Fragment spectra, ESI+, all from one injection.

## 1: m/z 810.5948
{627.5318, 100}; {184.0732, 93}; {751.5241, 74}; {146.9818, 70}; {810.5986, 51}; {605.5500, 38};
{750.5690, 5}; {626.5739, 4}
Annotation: Tentative composition C44H86NNaO8P+. A better scan would help confirm this. Confidence 0.83. Retention time: 1325 s.
Peaks: 146.9818 C2H5NaO4P+; 627.5318 C39H72NaO4+; 751.5241 C41H77NaO8P+ (C3H9N lost); 810.5986 C44H86NNaO8P+ (precursor)

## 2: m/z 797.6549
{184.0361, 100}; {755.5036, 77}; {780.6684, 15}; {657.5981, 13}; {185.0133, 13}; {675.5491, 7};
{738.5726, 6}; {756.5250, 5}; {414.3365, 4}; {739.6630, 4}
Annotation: A weak lead: SM 41:3;O2, C46H89N2O6P, [M+H]+. A better scan would help confirm this. Confidence 0.51. Retention time: 1300 s.
Peaks: 184.0361 C4H11NO5P+; 414.3365 C27H44NO2+

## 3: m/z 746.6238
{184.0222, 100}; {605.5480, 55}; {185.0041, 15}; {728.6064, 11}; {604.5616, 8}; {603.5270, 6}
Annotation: Tentative composition C42H86N2O6P+. What was isolated is the M+1 isotope of that ion. Retention time: 1282 s.

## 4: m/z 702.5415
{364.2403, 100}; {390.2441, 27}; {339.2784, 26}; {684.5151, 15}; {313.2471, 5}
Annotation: Tentative composition C39H77NO7P+. Likely class: Glycerophospholipids. A better scan would help confirm this. Confidence 0.69. Retention time: 1308 s.

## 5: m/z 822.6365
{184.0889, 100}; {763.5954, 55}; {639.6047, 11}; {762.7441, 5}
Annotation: A weak lead: PC O-40:5, C48H88NO7P, [M+H]+. A better scan would help confirm this. Confidence 0.69. Retention time: 1306 s.
Peaks: 639.6047 C44H79O2+

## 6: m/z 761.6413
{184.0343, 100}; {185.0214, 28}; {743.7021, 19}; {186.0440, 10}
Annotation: Tentative composition C43H88N2O6P+. What was isolated is the M+2 isotope of that ion. Retention time: 1335 s.

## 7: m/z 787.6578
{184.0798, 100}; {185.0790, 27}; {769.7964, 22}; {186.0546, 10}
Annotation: Tentative composition C45H90N2O6P+. What was isolated is the M+2 isotope of that ion. Retention time: 1345 s.

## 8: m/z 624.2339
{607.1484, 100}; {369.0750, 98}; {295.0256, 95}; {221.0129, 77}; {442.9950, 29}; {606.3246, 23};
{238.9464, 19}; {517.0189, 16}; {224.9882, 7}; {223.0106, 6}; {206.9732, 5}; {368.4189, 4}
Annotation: Likely siloxane background ion. A better scan would help confirm this. Confidence 0.93. Retention time: 1333 s.

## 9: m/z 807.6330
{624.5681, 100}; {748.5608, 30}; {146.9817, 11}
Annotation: A weak lead: SM 40:2;O2, C45H89N2O6P, [M+Na]+. Confidence 0.51. Retention time: 1342 s.
Peaks: 146.9817 C2H5NaO4P+; 624.5681 C40H75NNaO2+; 748.5608 C42H80NNaO6P+ (C3H9N lost)

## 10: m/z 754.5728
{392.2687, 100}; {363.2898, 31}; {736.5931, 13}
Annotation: Tentative composition C43H81NO7P+. Likely class: Glycerophospholipids. Confidence 0.85. Retention time: 1347 s.
Peaks: 363.2898 C23H39O3+

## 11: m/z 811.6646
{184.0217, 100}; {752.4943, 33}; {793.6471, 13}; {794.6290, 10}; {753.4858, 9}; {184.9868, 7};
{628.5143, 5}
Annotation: Tentative composition C47H92N2O6P+. A better scan would help confirm this. Much of the strong signal is not assigned to this ion. Retention time: 1331 s.

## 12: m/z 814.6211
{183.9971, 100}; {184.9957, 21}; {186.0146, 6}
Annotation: Tentative composition C46H87NO8P+. What was isolated is the M+2 isotope of that ion. Retention time: 1304 s.

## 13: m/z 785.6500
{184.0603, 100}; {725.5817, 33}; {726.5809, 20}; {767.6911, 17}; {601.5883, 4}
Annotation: Tentative composition C45H90N2O6P+. Retention time: 1321 s.

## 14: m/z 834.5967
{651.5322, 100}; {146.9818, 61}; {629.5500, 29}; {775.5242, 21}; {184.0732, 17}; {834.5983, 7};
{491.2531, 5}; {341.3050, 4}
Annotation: Tentative composition C46H86NNaO8P+. Likely class: Glycerophospholipids. Confidence 0.59. Retention time: 1298 s.
Peaks: 146.9818 C2H5NaO4P+; 341.3050 C21H41O3+; 491.2531 C25H41NaO6P+; 775.5242 C43H77NaO8P+ (C3H9N lost); 834.5983 C46H86NNaO8P+ (precursor)

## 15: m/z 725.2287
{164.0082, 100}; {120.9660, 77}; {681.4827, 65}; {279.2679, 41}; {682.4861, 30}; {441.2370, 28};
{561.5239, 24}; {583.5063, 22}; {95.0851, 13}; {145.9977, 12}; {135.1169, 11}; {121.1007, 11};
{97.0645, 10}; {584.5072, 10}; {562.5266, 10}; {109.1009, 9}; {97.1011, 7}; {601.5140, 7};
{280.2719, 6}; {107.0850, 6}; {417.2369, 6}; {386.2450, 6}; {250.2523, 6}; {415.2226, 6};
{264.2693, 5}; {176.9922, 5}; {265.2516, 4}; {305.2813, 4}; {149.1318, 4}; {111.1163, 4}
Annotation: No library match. No formula scored well. Low-mass fragments fit 135.1169 C10H15+, 121.1007 C9H13+, 109.1009 C8H13+, 107.0850 C8H11+, 97.1011 C7H13+, 97.0645 C6H9O+, 95.0851 C7H11+. Retention time: 1306 s.

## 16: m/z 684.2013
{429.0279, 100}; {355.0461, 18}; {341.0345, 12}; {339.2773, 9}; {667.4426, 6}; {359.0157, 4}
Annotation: Likely siloxane background ion. A better scan would help confirm this. Confidence 0.93. Retention time: 1313 s.

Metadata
Organism: Homo sapiens
Mass spectrometer: LTQ Velos ETD
Clinical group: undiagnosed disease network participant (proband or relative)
Method: LC-MS/MS lipidomics positive mode
Material: blood plasma
Data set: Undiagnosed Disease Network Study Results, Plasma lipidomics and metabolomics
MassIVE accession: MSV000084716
